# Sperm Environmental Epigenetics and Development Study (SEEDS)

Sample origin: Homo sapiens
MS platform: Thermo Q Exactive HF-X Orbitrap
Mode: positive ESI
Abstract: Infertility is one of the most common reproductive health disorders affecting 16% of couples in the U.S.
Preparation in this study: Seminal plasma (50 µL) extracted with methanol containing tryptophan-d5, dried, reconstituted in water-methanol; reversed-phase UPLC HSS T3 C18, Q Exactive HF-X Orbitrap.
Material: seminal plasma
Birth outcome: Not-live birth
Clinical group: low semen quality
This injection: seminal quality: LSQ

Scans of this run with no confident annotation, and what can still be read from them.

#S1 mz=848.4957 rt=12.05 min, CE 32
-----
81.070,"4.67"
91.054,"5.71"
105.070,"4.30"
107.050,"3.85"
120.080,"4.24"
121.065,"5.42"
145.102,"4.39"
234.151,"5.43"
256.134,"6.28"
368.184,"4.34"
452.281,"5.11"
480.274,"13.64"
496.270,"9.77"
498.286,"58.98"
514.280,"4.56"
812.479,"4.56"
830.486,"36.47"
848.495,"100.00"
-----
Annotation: Losses from the precursor: H2O to 830.486. Low-mass fragments fit 121.065 C8H9O+, 120.080 C8H10N+, 107.050 C7H7O+, 105.070 C8H9+, 91.054 C7H7+, 81.070 C6H9+.

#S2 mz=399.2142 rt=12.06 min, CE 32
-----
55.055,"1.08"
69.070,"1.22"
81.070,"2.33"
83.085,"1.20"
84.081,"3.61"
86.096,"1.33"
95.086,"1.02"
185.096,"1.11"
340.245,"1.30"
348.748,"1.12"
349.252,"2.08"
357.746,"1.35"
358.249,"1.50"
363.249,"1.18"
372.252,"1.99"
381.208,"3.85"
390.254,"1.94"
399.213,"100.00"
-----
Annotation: Low-mass fragments fit 95.086 C7H11+, 86.096 C5H12N+, 84.081 C5H10N+, 83.085 C6H11+, 81.070 C6H9+, 69.070 C5H9+, 55.055 C4H7+. Commonly read as 86.096 (leucine or isoleucine immonium), 84.081 (lysine or pipecolate immonium), though other structures fit. The spectrum may be mixed.

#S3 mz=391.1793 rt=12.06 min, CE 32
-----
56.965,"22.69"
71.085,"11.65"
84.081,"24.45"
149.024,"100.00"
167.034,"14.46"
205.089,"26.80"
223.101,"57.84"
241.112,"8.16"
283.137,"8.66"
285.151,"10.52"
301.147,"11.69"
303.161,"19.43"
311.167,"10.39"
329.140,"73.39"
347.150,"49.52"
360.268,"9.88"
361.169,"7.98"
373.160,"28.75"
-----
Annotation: Low-mass fragments fit 84.081 C5H10N+, 71.085 C5H11+. Commonly read as 84.081 (lysine or pipecolate immonium), though other structures fit. The spectrum may be mixed.

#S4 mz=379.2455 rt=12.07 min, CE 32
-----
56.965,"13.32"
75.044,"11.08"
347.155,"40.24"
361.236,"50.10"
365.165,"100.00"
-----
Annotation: Losses from the precursor: H2O to 361.236. Low-mass fragments fit 75.044 C3H7O2+.

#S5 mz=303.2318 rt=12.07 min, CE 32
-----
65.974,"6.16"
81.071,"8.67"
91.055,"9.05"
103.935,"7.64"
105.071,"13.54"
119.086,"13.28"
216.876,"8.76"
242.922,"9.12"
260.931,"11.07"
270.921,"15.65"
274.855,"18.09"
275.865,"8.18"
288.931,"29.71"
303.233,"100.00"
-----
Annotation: Tentative composition C20H31O2+.

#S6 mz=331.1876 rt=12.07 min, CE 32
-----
98.984,"0.56"
155.085,"0.51" C12H11+ (loss of C6H17NaO4)
169.101,"0.55" C13H13+ (loss of C5H15NaO4)
183.116,"0.53"
239.180,"0.72" C18H23+ (loss of H5NaO4)
295.172,"0.81"
299.202,"1.14"
313.177,"1.65" C18H26NaO3+ (loss of H2O)
331.189,"100.00" C18H28NaO4+ precursor
-----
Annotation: Tentative composition C18H28NaO4+. Confidence 0.68.

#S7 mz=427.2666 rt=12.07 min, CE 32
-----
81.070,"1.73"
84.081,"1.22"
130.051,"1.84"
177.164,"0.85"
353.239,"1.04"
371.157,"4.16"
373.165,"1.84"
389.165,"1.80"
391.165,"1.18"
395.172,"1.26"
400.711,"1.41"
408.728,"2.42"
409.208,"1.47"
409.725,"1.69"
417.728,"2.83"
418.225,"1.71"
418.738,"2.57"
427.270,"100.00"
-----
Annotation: Low-mass fragments fit 130.051 C5H8NO3+, 84.081 C5H10N+, 81.070 C6H9+. Commonly read as 84.081 (lysine or pipecolate immonium), though other structures fit.

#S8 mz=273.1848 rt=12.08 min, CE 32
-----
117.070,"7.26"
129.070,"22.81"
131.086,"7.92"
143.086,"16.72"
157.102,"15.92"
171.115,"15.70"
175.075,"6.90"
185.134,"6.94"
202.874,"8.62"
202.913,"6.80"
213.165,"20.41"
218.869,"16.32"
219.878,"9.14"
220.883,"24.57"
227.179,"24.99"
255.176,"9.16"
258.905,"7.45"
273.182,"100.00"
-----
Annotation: Losses from the precursor: CH2O2 to 227.179, C2H4O2 to 213.165. Low-mass fragments fit 157.102 C12H13+, 143.086 C11H11+, 131.086 C10H11+, 129.070 C10H9+, 117.070 C9H9+.

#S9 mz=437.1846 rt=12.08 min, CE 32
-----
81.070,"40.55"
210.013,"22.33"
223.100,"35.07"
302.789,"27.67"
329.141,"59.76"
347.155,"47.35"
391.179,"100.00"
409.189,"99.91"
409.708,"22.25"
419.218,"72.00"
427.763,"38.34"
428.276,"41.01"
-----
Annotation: Losses from the precursor: CO to 409.189, CH2O2 to 391.179. Low-mass fragments fit 81.070 C6H9+.

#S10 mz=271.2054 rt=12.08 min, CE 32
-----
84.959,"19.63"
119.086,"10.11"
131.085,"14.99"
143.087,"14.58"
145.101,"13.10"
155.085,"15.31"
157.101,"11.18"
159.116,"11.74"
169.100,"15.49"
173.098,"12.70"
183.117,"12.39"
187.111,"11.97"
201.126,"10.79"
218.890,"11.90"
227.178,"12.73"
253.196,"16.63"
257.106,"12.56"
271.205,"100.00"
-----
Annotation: The ion is C19H27O+. A better scan would help confirm this.

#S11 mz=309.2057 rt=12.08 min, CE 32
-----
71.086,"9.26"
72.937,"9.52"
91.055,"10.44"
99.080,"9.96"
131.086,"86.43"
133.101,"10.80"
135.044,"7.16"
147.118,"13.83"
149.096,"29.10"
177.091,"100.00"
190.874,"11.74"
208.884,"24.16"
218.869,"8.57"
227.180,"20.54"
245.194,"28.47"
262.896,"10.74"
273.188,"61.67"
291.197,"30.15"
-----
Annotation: Low-mass fragments fit 149.096 C10H13O+, 133.101 C10H13+, 131.086 C10H11+, 99.080 C6H11O+, 91.055 C7H7+, 71.086 C5H11+. The spectrum may be mixed.

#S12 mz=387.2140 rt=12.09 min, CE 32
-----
299.198,"4.55" C18H28NaO2+ (loss of C3H4O3)
351.194,"4.58"
355.188,"100.00" C20H28NaO4+ (loss of CH4O)
369.208,"8.42"
387.217,"66.60" C21H32NaO5+ precursor
-----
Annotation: Likely formula C21H32O5 ([M+Na]+, ion C21H32NaO5+). A better scan would help confirm this. Confidence 0.80.
Candidates for C21H32O5 [M+Na]+, with the chance of each: 10% Hericenol D, COCc1c(CO)cc(OC)c(CC=C(C)CC=CC(C)(C)OC)c1O; 5% COC(C)(C)C(O)CCC(C)C1CCC(C)c2c(O)cc(C(=O)O)cc21; 3% COCc1c(CO)cc(OC)c(CC=C(C)CC(C=C(C)C)OC)c1O; 82% not listed

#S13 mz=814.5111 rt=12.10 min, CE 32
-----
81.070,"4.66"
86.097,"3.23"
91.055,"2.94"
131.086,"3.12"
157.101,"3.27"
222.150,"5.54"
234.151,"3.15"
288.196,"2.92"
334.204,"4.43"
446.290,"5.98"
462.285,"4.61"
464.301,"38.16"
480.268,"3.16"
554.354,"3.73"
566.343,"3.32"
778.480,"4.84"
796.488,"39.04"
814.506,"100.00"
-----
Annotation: Low-mass fragments fit 157.101 C12H13+, 131.086 C10H11+, 91.055 C7H7+, 86.097 C5H12N+, 81.070 C6H9+.

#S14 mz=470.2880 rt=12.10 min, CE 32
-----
81.070,"1.39" C6H9+
84.081,"1.13" C5H10N+
110.071,"1.63"
203.880,"1.12"
323.196,"3.97"
341.210,"7.70" C22H29O3+ (loss of C4H12NNaO2)
356.221,"1.55" C20H31NNaO3+ (loss of C6H10O2)
386.309,"4.46"
408.287,"17.82" C25H39NNaO2+ (loss of CH2O3)
426.298,"26.37" C25H41NNaO3+ (loss of CO2)
447.801,"1.97"
448.315,"1.22"
452.271,"2.65"
470.289,"100.00" C26H41NNaO5+ precursor
-----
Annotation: Tentative composition C26H41NNaO5+. Confidence 0.57.

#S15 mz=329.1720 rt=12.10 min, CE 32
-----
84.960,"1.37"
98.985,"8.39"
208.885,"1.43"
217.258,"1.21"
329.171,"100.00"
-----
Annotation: Tentative composition C18H26NaO4+. A better scan would help confirm this. Confidence 0.79.

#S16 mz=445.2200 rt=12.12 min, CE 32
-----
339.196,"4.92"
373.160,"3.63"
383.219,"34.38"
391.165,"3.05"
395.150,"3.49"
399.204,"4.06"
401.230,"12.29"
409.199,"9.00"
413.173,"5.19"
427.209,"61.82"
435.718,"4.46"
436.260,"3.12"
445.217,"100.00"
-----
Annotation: Losses from the precursor: H2O to 427.209, 2 H2O to 409.199, CO2 to 401.230. Tentative formulas, best first: C23H34NaO7+ 0.83. If right, neutral C23H34O7, [M+Na]+. Under C23H34NaO7+: peaks explained: 427.209 C23H32NaO6+, 401.230 C22H34NaO5+, 383.219 C22H32NaO4+, 339.196 C22H27O3+.

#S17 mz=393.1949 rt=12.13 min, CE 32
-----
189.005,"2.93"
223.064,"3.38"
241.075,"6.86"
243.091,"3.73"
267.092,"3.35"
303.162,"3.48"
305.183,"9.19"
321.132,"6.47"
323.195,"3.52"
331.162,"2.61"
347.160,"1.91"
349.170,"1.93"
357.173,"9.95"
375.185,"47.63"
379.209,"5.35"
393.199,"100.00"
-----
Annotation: Losses from the precursor: H2O to 375.185, 2 H2O to 357.173.

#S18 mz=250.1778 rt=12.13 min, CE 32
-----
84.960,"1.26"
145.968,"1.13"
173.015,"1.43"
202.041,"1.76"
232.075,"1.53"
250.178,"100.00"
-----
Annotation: The ion is C13H25NNaO2+. This ion alone may not settle the call.

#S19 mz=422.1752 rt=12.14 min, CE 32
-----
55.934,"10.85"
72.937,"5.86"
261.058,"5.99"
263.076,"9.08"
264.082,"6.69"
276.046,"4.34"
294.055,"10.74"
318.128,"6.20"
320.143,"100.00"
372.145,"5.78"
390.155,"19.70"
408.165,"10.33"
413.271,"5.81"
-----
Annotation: Reads as iron adduct ion (FeC16H35N4O3Cl+). Confidence 0.69.

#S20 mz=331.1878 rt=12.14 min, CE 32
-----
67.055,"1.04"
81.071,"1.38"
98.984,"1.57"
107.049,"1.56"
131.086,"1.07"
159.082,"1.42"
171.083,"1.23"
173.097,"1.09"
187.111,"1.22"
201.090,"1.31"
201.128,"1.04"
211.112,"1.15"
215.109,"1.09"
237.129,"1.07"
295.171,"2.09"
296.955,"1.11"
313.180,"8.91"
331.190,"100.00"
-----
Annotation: Low-mass fragments fit 107.049 C7H7O+, 67.055 C5H7+.

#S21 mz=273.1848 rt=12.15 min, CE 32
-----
91.054,"31.95" C7H7+ (loss of C11H18O2)
93.070,"31.82" C7H9+ (loss of C11H16O2)
105.070,"44.55" C8H9+ (loss of C10H16O2)
119.085,"46.49" C9H11+ (loss of C9H14O2)
129.069,"31.73" C10H9+ (loss of C8H16O2)
133.065,"31.39" C9H9O+ (loss of C9H16O)
143.085,"42.86" C11H11+ (loss of C7H14O2)
147.080,"34.32" C10H11O+ (loss of C8H14O)
147.117,"33.57" C11H15+ (loss of C7H10O2)
157.102,"63.65" C12H13+ (loss of C6H12O2)
171.117,"58.33" C13H15+ (loss of C5H10O2)
185.132,"34.78" C14H17+ (loss of C4H8O2)
202.872,"36.54"
203.144,"42.16" C14H19O+ (loss of C4H6O)
218.869,"59.49"
220.883,"74.88"
227.180,"100.00" C17H23+ (loss of CH2O2)
255.215,"32.02"
-----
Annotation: The ion is C18H25O2+. A better scan would help confirm this. Confidence 0.98. The spectrum may be mixed.

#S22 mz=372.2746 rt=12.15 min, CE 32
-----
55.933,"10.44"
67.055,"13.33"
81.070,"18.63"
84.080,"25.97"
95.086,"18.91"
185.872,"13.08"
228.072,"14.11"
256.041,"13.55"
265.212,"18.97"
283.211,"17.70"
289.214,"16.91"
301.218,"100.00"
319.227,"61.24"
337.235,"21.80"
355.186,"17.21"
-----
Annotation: The ion is C20H38NO5+. A better scan would help confirm this.

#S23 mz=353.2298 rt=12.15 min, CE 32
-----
81.070,"30.23" C6H9+
83.116,"18.95"
91.054,"23.23" C7H7+
147.080,"35.12" C10H11O+
184.873,"20.62"
271.206,"35.94"
284.103,"46.99"
299.199,"100.00"
317.212,"75.60"
335.220,"62.61" C18H32NaO4+ (loss of H2O)
-----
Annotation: Tentative composition C18H34NaO5+. A better scan would help confirm this. Confidence 0.73.

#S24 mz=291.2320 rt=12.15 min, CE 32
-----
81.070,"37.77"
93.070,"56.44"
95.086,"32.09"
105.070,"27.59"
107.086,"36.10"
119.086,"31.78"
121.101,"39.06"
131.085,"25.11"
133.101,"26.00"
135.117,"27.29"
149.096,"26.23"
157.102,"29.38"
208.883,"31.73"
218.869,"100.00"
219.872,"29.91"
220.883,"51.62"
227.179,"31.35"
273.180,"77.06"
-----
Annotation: Low-mass fragments fit 149.096 C10H13O+, 135.117 C10H15+, 131.085 C10H11+, 121.101 C9H13+, 119.086 C9H11+, 107.086 C8H11+, 105.070 C8H9+, 95.086 C7H11+, 93.070 C7H9+, 81.070 C6H9+. The spectrum may be mixed.

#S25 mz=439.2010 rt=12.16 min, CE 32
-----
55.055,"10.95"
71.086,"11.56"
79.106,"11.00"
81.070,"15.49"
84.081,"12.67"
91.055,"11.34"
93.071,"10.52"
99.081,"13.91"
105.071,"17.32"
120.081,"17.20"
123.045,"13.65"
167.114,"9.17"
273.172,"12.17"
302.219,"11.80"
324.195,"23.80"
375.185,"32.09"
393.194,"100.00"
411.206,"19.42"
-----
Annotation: Losses from the precursor: CO to 411.206, CH2O2 + H2O to 375.185. Low-mass fragments fit 120.081 C8H10N+, 99.081 C6H11O+, 91.055 C7H7+, 84.081 C5H10N+, 81.070 C6H9+, 71.086 C5H11+, 55.055 C4H7+. Commonly read as 120.081 (phenylalanine immonium), though other structures fit.
